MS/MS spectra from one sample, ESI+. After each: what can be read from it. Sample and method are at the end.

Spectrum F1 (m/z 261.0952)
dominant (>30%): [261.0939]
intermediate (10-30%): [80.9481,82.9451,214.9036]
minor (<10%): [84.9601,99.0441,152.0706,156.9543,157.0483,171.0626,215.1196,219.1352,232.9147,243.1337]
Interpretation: Small ions: 152.0706 C8H10NO2+, 99.0441 C5H7O2+. Formula: undetermined. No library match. Elutes at 0.7 min.

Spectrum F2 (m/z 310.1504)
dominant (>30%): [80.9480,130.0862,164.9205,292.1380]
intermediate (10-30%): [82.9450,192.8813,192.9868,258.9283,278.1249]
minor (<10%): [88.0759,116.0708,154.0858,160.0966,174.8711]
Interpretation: C12H24NO8+; most likely C12H23NO8 as [M+H]+. No structure assigned. Elutes at 0.7 min.

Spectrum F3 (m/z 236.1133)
dominant (>30%): [138.0551 [C7H8NO2+ (loss of C2H10O4)],159.0654 [C7H11O4+ (loss of C2H7NO2)]]
intermediate (10-30%): [126.0551 [C6H8NO2+],200.0916 [C9H14NO4+ (loss of 2 H2O)],212.9366,218.1019 [C9H16NO5+ (loss of H2O)]]
minor (<10%): [84.0446 [C4H6NO+],97.0284 [C5H5O2+],114.0551 [C5H8NO2+],140.0707 [C7H10NO2+ (loss of C2H8O4)],168.0657 [C8H10NO3+ (loss of CH8O3)],182.0817 [C9H12NO3+ (loss of 3 H2O)],230.9508,236.1113 [precursor]]
Interpretation: C9H18NO6+; most likely C9H17NO6 as [M+H]+. No structure assigned. (p = 0.86). Elutes at 0.8 min.

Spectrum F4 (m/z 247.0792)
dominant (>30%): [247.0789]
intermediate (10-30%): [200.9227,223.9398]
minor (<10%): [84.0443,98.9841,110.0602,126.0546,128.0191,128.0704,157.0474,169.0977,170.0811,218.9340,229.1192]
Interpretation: Small ions: 110.0602 C6H8NO+, 84.0443 C4H6NO+. Formula: undetermined. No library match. Elutes at 0.8 min.

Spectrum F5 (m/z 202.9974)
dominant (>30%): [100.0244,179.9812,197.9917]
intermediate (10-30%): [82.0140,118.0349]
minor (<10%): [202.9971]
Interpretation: Probably not a sample metabolite as such: magnesium adduct ion, MgC4H7N2O4S+. (p = 0.50). Elutes at 0.8 min.

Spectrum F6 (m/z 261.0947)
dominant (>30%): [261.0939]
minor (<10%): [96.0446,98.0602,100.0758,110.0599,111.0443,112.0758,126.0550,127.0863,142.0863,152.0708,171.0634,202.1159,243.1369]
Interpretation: Best ion formula, uncertain: C9H18NaO7+. This scan alone may not settle the call. Elutes at 0.9 min.

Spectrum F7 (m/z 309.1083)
dominant (>30%): [309.1085 [precursor]]
intermediate (10-30%): [291.0980 [C14H15N2O5+ (loss of H2O)]]
minor (<10%): [85.0285 [C4H5O2+],87.0442 [C4H7O2+],97.0284 [C5H5O2+],99.0440 [C5H7O2+],127.0390 [C6H7O3+],136.0760 [C8H10NO+],247.1076 [C13H15N2O3+ (loss of CH2O3)],263.1032 [C13H15N2O4+ (loss of CH2O2)],264.0856 [C13H14NO5+ (loss of CH3NO)],265.1188 [C13H17N2O4+ (loss of CO2)],273.0874 [C14H13N2O4+ (loss of 2 H2O)],291.1340]
Interpretation: C14H17N2O6+; most likely C14H16N2O6 as [M+H]+. No structure assigned. (p = 0.87). Elutes at 1.0 min.
Candidates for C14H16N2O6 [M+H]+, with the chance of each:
  33% Indicaxanthin, O=C([O-])C1=CC(=CC=[N+]2CCCC2C(=O)O)CC(C(=O)O)N1
  67% none of these

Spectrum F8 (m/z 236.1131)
dominant (>30%): [159.0654 [C7H11O4+ (loss of C2H7NO2)]]
intermediate (10-30%): [126.0551 [C6H8NO2+],176.1063,192.1024,218.1192]
minor (<10%): [98.0601 [C5H8NO+],118.0496 [C4H8NO3+],138.0550 [C7H8NO2+ (loss of C2H10O4)],140.0703 [C7H10NO2+ (loss of C2H8O4)],158.0811 [C7H12NO3+ (loss of C2H6O3)],168.0653 [C8H10NO3+ (loss of CH8O3)],190.0863,218.0813,218.1007]
Interpretation: Best ion formula, uncertain: C9H18NO6+. (p = 0.87). Elutes at 1.0 min.
Candidates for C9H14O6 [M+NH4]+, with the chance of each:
  22% triacetin, CC(=O)OCC(COC(C)=O)OC(C)=O
  78% none of these

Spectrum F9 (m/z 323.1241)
dominant (>30%): [323.1249 [precursor]]
intermediate (10-30%): [305.1135 [C15H17N2O5+ (loss of H2O)]]
minor (<10%): [85.0287 [C4H5O2+],87.0442 [C4H7O2+],99.0442 [C5H7O2+],101.0597 [C5H9O2+],111.0445 [C6H7O2+],127.0391 [C6H7O3+],261.1230 [C14H17N2O3+ (loss of CH2O3)],277.1192 [C14H17N2O4+ (loss of CH2O2)],279.1355,287.1029 [C15H15N2O4+ (loss of 2 H2O)],305.0785,305.1500]
Interpretation: Ion formula C15H19N2O6+; adduct and structure open. This scan alone may not settle the call. (p = 0.95). Elutes at 1.0 min.
Candidates, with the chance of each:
  15% O=C(O)C1=NC(C(=O)O)CC(C=CN2CCCCC2C(=O)O)=C1 as [M+H]+ (in silico)
  3% CC1(C(=O)O)CC(=CC=[N+]2CCCC2C(=O)O)C=C(C(=O)O)N1 as [M]+
  82% none of these

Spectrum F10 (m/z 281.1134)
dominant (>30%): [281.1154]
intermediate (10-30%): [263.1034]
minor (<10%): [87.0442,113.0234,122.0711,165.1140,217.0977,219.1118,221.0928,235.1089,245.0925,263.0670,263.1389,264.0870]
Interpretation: Precursor loses H2O to 263.1034, 2 H2O to 245.0925, CH2O2 to 235.1089, C2H4O2 to 221.0928. Small ions: 122.0711 C6H8N3+, 113.0234 C5H5O3+, 87.0442 C4H7O2+. Formula: undetermined. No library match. Elutes at 1.0 min.

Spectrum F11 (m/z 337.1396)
dominant (>30%): [337.1411 [precursor]]
minor (<10%): [85.0285 [C4H5O2+],111.0443 [C6H7O2+],141.0543 [C7H9O3+],152.0706 [C8H10NO2+],168.0656 [C8H10NO3+],176.0927 [C7H14NO4+],273.0883 [C14H13N2O4+ (loss of C2H8O2)],273.1180,291.1321,293.1142 [C14H17N2O5+ (loss of C2H4O)],319.0924,319.1301 [C16H19N2O5+ (loss of H2O)],320.1147]
Interpretation: Best ion formula, uncertain: C16H21N2O6+. (p = 0.85). Elutes at 1.0 min.

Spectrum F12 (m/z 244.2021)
dominant (>30%): [100.1121 [C6H14N+],244.2022 [precursor]]
intermediate (10-30%): [209.1650 [C12H21N2O+ (loss of H2O + NH3)],227.1756 [C12H23N2O2+ (loss of NH3)]]
minor (<10%): [83.0856 [C6H11+],100.0757 [C5H10NO+],114.0914 [C6H12NO+],117.1389 [C6H17N2+],128.0707 [C6H10NO2+],131.1182,156.0768,226.0711,226.1074]
Interpretation: Tentatively N'-(6-aminohexyl)hexanediamide, NCCCCCCNC(=O)CCCCC(N)=O (C12H25N3O2, [M+H]+). (p = 0.52). Elutes at 1.1 min.
Candidates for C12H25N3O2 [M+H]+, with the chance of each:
  52% N'-(6-aminohexyl)hexanediamide, NCCCCCCNC(=O)CCCCC(N)=O
  48% none of these

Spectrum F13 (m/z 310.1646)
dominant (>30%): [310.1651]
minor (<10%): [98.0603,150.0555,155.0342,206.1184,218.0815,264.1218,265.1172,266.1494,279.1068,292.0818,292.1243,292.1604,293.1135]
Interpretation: Best ion formula, uncertain: C16H24NO5+. Another ion of the same compound would help confirm this. Elutes at 1.1 min.

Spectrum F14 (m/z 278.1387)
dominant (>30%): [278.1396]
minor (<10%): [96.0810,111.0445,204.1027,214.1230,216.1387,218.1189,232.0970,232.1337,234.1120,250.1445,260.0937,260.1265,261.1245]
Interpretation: Ion formula C15H20NO4+; adduct and structure open. Elutes at 1.1 min.

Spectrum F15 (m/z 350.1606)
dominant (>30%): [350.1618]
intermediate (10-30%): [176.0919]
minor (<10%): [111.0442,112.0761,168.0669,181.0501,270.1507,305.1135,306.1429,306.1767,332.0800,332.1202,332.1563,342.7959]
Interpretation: Small ions: 112.0761 C6H10NO+, 111.0442 C6H7O2+. Formula: undetermined. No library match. Elutes at 1.1 min.

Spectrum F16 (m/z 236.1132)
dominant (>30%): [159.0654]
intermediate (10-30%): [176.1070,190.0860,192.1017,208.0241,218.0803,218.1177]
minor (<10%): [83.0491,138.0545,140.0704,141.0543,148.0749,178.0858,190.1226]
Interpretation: Likely triacetin, CC(=O)OCC(COC(C)=O)OC(C)=O (C9H14O6, [M+NH4]+). Elutes at 1.2 min.

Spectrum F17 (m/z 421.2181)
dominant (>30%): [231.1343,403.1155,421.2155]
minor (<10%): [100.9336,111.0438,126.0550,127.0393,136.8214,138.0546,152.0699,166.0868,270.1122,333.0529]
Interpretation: Small ions: 166.0868 C9H12NO2+, 127.0393 C6H7O3+, 126.0550 C6H8NO2+. Formula: undetermined. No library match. Elutes at 1.2 min.

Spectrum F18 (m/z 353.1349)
dominant (>30%): [335.1246 [C16H19N2O6+ (loss of H2O)],353.1355 [precursor]]
intermediate (10-30%): [335.0867]
minor (<10%): [273.1213,289.0802,289.1177 [C15H17N2O4+ (loss of CH2O2 + H2O)],291.1330 [C15H19N2O4+ (loss of CH2O3)],293.1127 [C14H17N2O5+ (loss of C2H4O2)],307.0911,307.1282 [C15H19N2O5+ (loss of CH2O2)],309.1091 [C14H17N2O6+ (loss of C2H4O)],317.1134 [C16H17N2O5+ (loss of 2 H2O)],335.1626,336.1148]
Interpretation: Best ion formula, uncertain: C16H21N2O7+. (p = 0.72). Elutes at 1.2 min.

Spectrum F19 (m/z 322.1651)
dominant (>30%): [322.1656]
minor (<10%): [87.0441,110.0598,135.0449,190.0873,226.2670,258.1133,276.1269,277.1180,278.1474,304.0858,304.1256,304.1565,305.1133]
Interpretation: Best ion formula, uncertain: C17H24NO5+. This scan alone may not settle the call. Elutes at 1.2 min.

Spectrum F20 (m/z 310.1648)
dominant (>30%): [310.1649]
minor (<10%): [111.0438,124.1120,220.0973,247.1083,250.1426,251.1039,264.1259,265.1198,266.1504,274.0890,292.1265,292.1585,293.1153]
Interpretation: Best ion formula, uncertain: C16H24NO5+. Another ion of the same compound would help confirm this. Elutes at 1.2 min.

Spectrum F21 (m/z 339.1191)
dominant (>30%): [321.1084 [C15H17N2O6+ (loss of H2O)],339.1194 [precursor]]
intermediate (10-30%): [275.1016 [C14H15N2O4+ (loss of CH2O2 + H2O)],277.1195 [C14H17N2O4+ (loss of CH2O3)],293.1125 [C14H17N2O5+ (loss of CH2O2)],303.0965 [C15H15N2O5+ (loss of 2 H2O)],321.1457,322.0936 [C15H16NO7+ (loss of NH3)]]
minor (<10%): [249.1247,279.0975 [C13H15N2O5+ (loss of C2H4O2)],294.0978 [C14H16NO6+ (loss of CH3NO)],295.1299 [C14H19N2O5+ (loss of CO2)],321.0697,322.1371]
Interpretation: C15H19N2O7+; most likely C15H18N2O7 as [M+H]+. No structure assigned. (p = 0.86). Elutes at 1.2 min.

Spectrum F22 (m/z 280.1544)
dominant (>30%): [280.1548 [precursor]]
minor (<10%): [194.1176 [C11H16NO2+ (loss of C4H6O2)],216.1024 [C13H14NO2+ (loss of C2H8O2)],216.1385 [C14H18NO+ (loss of CH2O2 + H2O)],218.0822 [C12H12NO3+ (loss of C3H10O)],218.1175 [C13H16NO2+ (loss of C2H6O2)],220.1328 [C13H18NO2+ (loss of C2H4O2)],234.1125 [C13H16NO3+ (loss of C2H6O)],234.1499 [C14H20NO2+ (loss of CH2O2)],244.0975,262.0711,262.1052,262.1442 [C15H20NO3+ (loss of H2O)],263.1028]
Interpretation: Ion formula C15H22NO4+; adduct and structure open. (p = 0.99). Elutes at 1.2 min.

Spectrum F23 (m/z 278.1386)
dominant (>30%): [278.1393 [precursor]]
minor (<10%): [99.0442 [C5H7O2+],154.0869 [C8H12NO2+],216.1379 [C14H18NO+ (loss of CH2O3)],218.1183 [C13H16NO2+ (loss of C2H4O2)],232.0971 [C13H14NO3+ (loss of C2H6O)],232.1344 [C14H18NO2+ (loss of CH2O2)],242.1188 [C15H16NO2+ (loss of 2 H2O)],242.1541,250.1079 [C13H16NO4+ (loss of C2H4)],260.0927,260.1262,261.0943,261.1265]
Interpretation: Ion formula C15H20NO4+; adduct and structure open. (p = 1.00). Elutes at 1.2 min.

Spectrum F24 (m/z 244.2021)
dominant (>30%): [100.1121 [C6H14N+],244.2022 [precursor]]
intermediate (10-30%): [209.1650 [C12H21N2O+ (loss of H2O + NH3)],227.1756 [C12H23N2O2+ (loss of NH3)]]
minor (<10%): [98.0601,100.0757 [C5H10NO+],111.0446 [C6H7O2+],114.0916 [C6H12NO+],117.1388 [C6H17N2+],128.0705 [C6H10NO2+],198.0769,208.0973,226.0714,226.1077]
Interpretation: Tentatively N'-(6-aminohexyl)hexanediamide, NCCCCCCNC(=O)CCCCC(N)=O (C12H25N3O2, [M+H]+). (p = 0.50). Elutes at 1.3 min.
Candidates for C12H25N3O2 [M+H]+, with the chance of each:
  50% N'-(6-aminohexyl)hexanediamide, NCCCCCCNC(=O)CCCCC(N)=O
  50% none of these

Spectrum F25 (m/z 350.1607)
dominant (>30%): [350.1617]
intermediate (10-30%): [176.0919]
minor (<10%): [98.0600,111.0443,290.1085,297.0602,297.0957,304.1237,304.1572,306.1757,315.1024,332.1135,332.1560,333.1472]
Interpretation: Small ions: 111.0443 C6H7O2+, 98.0600 C5H8NO+. Ranked ion formulas (unconfirmed): C18H24NO6+ (score 0.38, explains 46%). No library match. Elutes at 1.3 min.

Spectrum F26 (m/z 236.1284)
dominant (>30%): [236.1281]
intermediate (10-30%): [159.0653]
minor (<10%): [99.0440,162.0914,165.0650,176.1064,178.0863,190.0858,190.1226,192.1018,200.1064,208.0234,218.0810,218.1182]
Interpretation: Best ion formula, uncertain: C13H18NO3+. Elutes at 1.3 min.

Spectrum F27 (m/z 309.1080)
dominant (>30%): [291.0976 [C14H15N2O5+ (loss of H2O)],309.1080 [precursor]]
intermediate (10-30%): [273.0871 [C14H13N2O4+ (loss of 2 H2O)],291.1337]
minor (<10%): [124.1120 [C8H14N+],219.0769,219.1132 [C12H15N2O2+ (loss of C2H2O4)],245.0935,247.1078 [C13H15N2O3+ (loss of CH2O3)],255.0760 [C14H11N2O3+ (loss of 3 H2O)],263.1022 [C13H15N2O4+ (loss of CH2O2)],265.1191 [C13H17N2O4+ (loss of CO2)],273.1207,291.1675]
Interpretation: C14H17N2O6+; most likely C14H16N2O6 as [M+H]+. No structure assigned. (p = 0.87). Elutes at 1.3 min.

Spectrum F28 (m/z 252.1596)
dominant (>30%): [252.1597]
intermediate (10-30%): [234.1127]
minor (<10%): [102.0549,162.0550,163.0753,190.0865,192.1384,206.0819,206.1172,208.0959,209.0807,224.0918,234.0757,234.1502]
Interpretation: Best ion formula, uncertain: C14H22NO3+. Elutes at 1.3 min.

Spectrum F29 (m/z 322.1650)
dominant (>30%): [322.1656 [precursor]]
minor (<10%): [166.1227 [C10H16NO+],192.0652 [C10H10NO3+],204.1024 [C12H14NO2+],216.0655,276.1282,277.1184,278.1462,278.1750 [C16H24NO3+ (loss of CO2)],286.1449 [C17H20NO3+ (loss of 2 H2O)],304.0828,304.1243,304.1551 [C17H22NO4+ (loss of H2O)],305.1150]
Interpretation: Best ion formula, uncertain: C17H24NO5+. (p = 0.81). Elutes at 1.3 min.

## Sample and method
Source given for the study: environmental samples
Instrument: Q Exactive
Method: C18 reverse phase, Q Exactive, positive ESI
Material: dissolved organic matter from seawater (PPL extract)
Extract: solid phase extraction (PPL), methanol
Study: Lab ETNP 2017 and 2018
Tags: DOM, marine metabolomes
Repository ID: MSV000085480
